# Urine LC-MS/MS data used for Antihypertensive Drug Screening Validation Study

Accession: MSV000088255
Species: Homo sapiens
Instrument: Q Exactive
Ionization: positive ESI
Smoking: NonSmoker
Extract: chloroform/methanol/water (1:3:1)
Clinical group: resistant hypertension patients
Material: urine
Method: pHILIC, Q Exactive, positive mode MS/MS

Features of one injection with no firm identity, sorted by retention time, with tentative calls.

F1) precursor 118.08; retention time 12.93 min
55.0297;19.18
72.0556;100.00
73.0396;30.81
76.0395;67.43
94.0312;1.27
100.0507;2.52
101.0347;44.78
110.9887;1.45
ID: Formula: undetermined. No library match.

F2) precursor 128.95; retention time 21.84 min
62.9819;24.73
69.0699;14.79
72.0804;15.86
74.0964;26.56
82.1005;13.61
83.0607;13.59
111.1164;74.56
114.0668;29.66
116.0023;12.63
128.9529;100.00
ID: Formula: undetermined. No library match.

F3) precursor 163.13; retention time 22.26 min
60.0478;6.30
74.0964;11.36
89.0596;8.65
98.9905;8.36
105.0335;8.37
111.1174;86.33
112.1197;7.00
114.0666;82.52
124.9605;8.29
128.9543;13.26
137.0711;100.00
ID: Small ions: 89.0596 C4H9O2+. Formula: undetermined. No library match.

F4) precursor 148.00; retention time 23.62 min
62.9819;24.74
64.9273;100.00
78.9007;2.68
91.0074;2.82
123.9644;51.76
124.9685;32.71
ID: Likely inorganic or metal-containing ion.
